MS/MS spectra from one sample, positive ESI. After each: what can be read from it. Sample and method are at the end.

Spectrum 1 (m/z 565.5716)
<p m="282.282" h="999"/> (C18H36NO+)
<p m="310.314" h="959"/> (C20H40NO+)
<p m="327.340" h="226"/> (C20H43N2O+)
<p m="311.316" h="224"/>
<p m="299.309" h="209"/> (C18H39N2O+)
<p m="281.298" h="208"/> (C18H37N2+)
<p m="283.285" h="200"/>
<p m="309.329" h="177"/> (C20H41N2+)
<p m="565.571" h="98"/> (C36H73N2O2+ precursor)
<p m="300.312" h="65"/>
<p m="328.344" h="48"/>
<p m="312.325" h="24"/>
<p m="284.287" h="15"/>
<p m="311.262" h="15"/>
<p m="285.244" h="14"/>
<p m="549.499" h="14"/>
<p m="313.278" h="13"/>
<p m="339.292" h="11"/>
[M+H]+ of C36H72N2O2; probably N-[2-(hexadecanoylamino)ethyl]octadecanamide, CCCCCCCCCCCCCCCCCC(=O)NCCNC(=O)CCCCCCCCCCCCCCC or a near isomer. Class: Fatty Acyls. Retention time: 9.8 min.
Ranked candidates for C36H72N2O2 [M+H]+: N-[2-(hexadecanoylamino)ethyl]octadecanamide, CCCCCCCCCCCCCCCCCC(=O)NCCNC(=O)CCCCCCCCCCCCCCC: 73% | not listed: 27%

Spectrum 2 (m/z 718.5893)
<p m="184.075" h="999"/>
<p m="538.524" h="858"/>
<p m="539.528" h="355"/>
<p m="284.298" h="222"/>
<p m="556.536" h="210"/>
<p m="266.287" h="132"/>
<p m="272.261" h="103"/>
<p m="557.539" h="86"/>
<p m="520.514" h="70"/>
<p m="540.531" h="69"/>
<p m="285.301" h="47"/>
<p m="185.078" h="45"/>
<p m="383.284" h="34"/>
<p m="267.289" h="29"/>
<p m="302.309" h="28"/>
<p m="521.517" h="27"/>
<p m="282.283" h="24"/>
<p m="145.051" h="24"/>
Losses from the precursor: C6H10O5 to 556.536, C6H12O6 to 538.524. Ranked ion formulas (unconfirmed): C40H80NO9+ 0.23. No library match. Retention time: 9.8 min.

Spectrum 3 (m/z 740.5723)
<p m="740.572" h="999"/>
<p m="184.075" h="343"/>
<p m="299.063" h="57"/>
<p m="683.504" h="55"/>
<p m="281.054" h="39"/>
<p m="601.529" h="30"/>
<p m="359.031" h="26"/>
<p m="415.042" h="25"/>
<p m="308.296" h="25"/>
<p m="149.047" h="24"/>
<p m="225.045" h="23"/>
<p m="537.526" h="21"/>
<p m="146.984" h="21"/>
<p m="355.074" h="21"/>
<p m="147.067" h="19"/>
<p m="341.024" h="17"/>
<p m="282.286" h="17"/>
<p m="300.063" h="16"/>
Ranked ion formulas (unconfirmed): C42H78NO9+ 0.11. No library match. Retention time: 9.8 min.

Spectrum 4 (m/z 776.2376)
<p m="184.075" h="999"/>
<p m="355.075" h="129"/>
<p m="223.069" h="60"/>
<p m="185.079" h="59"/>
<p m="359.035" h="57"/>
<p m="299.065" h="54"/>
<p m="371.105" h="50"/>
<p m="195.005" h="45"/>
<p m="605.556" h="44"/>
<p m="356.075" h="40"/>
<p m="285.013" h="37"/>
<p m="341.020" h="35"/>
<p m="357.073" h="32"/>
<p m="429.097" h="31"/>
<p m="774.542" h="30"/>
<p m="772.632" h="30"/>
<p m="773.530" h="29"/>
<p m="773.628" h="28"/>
Reads as siloxane background ion. Retention time: 9.9 min.

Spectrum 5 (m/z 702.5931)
<p m="522.529" h="999"/> (C34H68NO2+)
<p m="523.532" h="424"/>
<p m="284.297" h="366"/> (C18H38NO+)
<p m="540.539" h="313"/> (C34H70NO3+)
<p m="256.267" h="162"/> (C16H34NO+)
<p m="266.287" h="161"/> (C18H36N+)
<p m="541.543" h="132"/>
<p m="302.308" h="115"/> (C18H40NO2+)
<p m="285.301" h="80"/>
<p m="524.536" h="78"/>
<p m="504.518" h="61"/> (C34H66NO+)
<p m="267.289" h="34"/>
<p m="303.312" h="33"/>
<p m="257.269" h="33"/>
<p m="542.547" h="23"/>
<p m="505.522" h="22"/>
<p m="254.287" h="14"/>
<p m="95.086" h="13"/>
Tentatively the lipid HexCer 34:0;O2 (C40H79NO8, [M+H]+). Retention time: 10.0 min.

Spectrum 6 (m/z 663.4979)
<p m="663.497" h="999"/> (C36H68N2NaO7+ precursor)
<p m="576.464" h="118"/>
<p m="421.270" h="110"/> (C21H38N2NaO5+)
<p m="577.471" h="68"/>
<p m="128.033" h="56"/> (C3H7NNaO3+)
<p m="594.513" h="42"/> (C36H68NO5+ (NNaO2 lost))
<p m="645.491" h="41"/>
<p m="184.075" h="29"/>
<p m="367.359" h="28"/> (C24H47O2+)
<p m="660.431" h="27"/>
<p m="334.244" h="27"/>
<p m="422.277" h="26"/>
<p m="521.458" h="26"/>
<p m="646.487" h="21"/>
<p m="601.496" h="20"/> (C35H66N2NaO4+ (CH2O3 lost))
<p m="661.476" h="19"/>
<p m="435.287" h="19"/> (C22H40N2NaO5+)
<p m="661.547" h="16"/>
[M+Na]+ of C36H68N2O7; a weak lead is Topostin D (D640), CCCCCCCCCCCCCC(CC(=O)NCC(=O)NC(CO)C(=O)O)OC(=O)CCCCCCCCCCCC(C)C or something close to it. Class: Carboxylic acids and derivatives. This scan alone may not settle the call. Retention time: 10.0 min.
Ranked candidates for C36H68N2O7 [M+Na]+: CC(C)CCCCCCCCCCCC(=O)OC(CCCCCCCCCCC(C)C)CC(=O)NCC(=O)NC(CO)C(=O)O: 27% | Topostin D (D640), CCCCCCCCCCCCCC(CC(=O)NCC(=O)NC(CO)C(=O)O)OC(=O)CCCCCCCCCCCC(C)C: 9% | NAGlySer 15:0/16:0, CCCCCCCCCCCCCCC(=O)OC(CCCCCCCC)CCCCCCC(=O)NCC(=O)NC(CO)C(=O)O: 3% | not listed: 61%

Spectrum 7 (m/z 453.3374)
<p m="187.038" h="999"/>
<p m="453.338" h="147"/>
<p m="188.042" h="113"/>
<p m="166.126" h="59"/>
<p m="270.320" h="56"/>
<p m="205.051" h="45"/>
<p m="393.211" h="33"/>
Best ion formula, uncertain: C28H46NaO3+. Retention time: 10.0 min.
Ranked candidates for C28H46O3 [M+Na]+: Cc1c(O)cc2c(c1C=O)OC(C)(CCCC(C)CCCC(C)CCCC(C)C)CC2: 11% | Cc1cc(O)c(C=O)c2c1OC(C)(CCCC(C)CCCC(C)CCCC(C)C)CC2: 10% | CC(=O)c1c(O)ccc2c1OC(C)(CCCC(C)CCCC(C)CCCC(C)C)CC2: 6% | CC(=O)c1cc2c(cc1O)OC(C)(CCCC(C)CCCC(C)CCCC(C)C)CC2: 4% | not listed: 69%

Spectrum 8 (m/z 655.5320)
<p m="145.061" h="999"/> (C5H9N2O3+)
<p m="495.441" h="927"/> (C31H59O4+)
<p m="326.271" h="575"/> (C19H36NO3+)
<p m="280.266" h="545"/> (C18H34NO+)
<p m="164.008" h="542"/>
<p m="308.262" h="542"/> (C19H34NO2+)
<p m="251.239" h="457"/> (C17H31O+)
<p m="517.434" h="457"/>
<p m="615.404" h="435"/>
<p m="120.968" h="410"/>
<p m="395.295" h="400"/> (C22H39N2O4+)
<p m="106.054" h="335"/>
<p m="413.311" h="322"/>
<p m="319.225" h="312"/>
<p m="653.524" h="247"/>
<p m="396.301" h="230"/>
<p m="652.381" h="225"/>
<p m="123.044" h="217"/> (C7H7O2+)
Best ion formula, uncertain: C37H71N2O7+. Retention time: 10.2 min.
Ranked candidates for C37H70N2O7 [M+H]+: CC(C)CCCCCCCCCCCC(=O)OC(CCCCCCCCCCCC(C)C)CC(=O)NCC(=O)NC(CO)C(=O)O: 39% | not listed: 61%

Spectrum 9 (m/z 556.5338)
<p m="264.271" h="999"/> (C18H34N+)
<p m="252.271" h="279"/> (C17H34N+)
<p m="265.274" h="228"/>
<p m="282.282" h="151"/> (C18H36NO+)
<p m="253.273" h="48"/>
<p m="518.497" h="41"/>
<p m="283.282" h="29"/>
<p m="506.496" h="24"/>
<p m="266.278" h="24"/>
<p m="536.507" h="23"/>
<p m="272.261" h="23"/>
<p m="519.503" h="19"/>
<p m="538.525" h="11"/>
<p m="237.224" h="10"/>
<p m="95.086" h="10"/>
<p m="247.245" h="10"/>
Tentatively the lipid Cer 34:0;O3 (C34H69NO4, [M+H]+). Retention time: 10.3 min.

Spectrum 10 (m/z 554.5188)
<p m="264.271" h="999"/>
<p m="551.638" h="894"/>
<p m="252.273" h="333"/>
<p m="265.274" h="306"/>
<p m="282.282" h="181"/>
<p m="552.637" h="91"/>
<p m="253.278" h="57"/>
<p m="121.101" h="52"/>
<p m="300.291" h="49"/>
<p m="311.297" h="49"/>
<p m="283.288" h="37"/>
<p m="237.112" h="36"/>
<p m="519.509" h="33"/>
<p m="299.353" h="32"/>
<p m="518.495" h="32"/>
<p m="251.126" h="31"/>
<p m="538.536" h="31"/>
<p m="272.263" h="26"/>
Tentatively the lipid Cer 34:1;O3 (C34H67NO4, [M+H]+). Much of the strong signal is not assigned to this ion. Retention time: 10.4 min.

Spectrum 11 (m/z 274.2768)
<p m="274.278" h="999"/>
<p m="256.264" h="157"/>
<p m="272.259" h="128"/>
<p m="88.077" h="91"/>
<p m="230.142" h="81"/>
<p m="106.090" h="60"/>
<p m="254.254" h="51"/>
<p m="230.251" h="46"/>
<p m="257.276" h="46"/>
Ion C16H36NO2+, likely [M+H]+ of C16H35NO2; structure open. Retention time: 10.4 min.

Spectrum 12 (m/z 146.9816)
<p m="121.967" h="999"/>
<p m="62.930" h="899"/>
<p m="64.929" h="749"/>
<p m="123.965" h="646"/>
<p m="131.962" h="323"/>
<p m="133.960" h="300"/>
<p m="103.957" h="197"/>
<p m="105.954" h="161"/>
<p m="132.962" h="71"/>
Reads as inorganic or metal-containing ion. Retention time: 10.6 min.

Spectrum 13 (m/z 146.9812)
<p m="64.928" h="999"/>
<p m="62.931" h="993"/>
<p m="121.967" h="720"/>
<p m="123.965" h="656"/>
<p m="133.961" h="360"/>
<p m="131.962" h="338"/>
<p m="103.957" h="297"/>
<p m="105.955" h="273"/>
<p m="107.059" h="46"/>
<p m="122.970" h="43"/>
Reads as inorganic or metal-containing ion. Retention time: 11.2 min.

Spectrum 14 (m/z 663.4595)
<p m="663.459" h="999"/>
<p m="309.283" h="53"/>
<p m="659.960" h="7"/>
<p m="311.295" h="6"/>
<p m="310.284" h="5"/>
Best ion formula, uncertain: C42H64O4P+. This scan alone may not settle the call. Retention time: 11.2 min.

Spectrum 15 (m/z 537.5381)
<p m="282.281" h="999"/> (C18H36NO+)
<p m="299.307" h="198"/> (C18H39N2O+)
<p m="283.284" h="194"/>
<p m="281.296" h="174"/> (C18H37N2+)
<p m="300.310" h="47"/>
<p m="537.539" h="30"/> (C34H69N2O2+ precursor)
<p m="284.288" h="18"/>
<p m="310.313" h="13"/>
[M+H]+ of C34H68N2O2; a weak lead is N-[2-(hexadecanoylamino)ethyl]hexadecanamide, CCCCCCCCCCCCCCCC(=O)NCCNC(=O)CCCCCCCCCCCCCCC or something close to it. Retention time: 11.5 min.
Ranked candidates for C34H68N2O2 [M+H]+: N-[2-(hexadecanoylamino)ethyl]hexadecanamide, CCCCCCCCCCCCCCCC(=O)NCCNC(=O)CCCCCCCCCCCCCCC: 68% | not listed: 32%

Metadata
Sample origin: Homo sapiens
Instrument: maXis
Extract: methanol
Time: time point 9
Material: saliva
Dataset: SEED - Saliva Metabolomics
Accession: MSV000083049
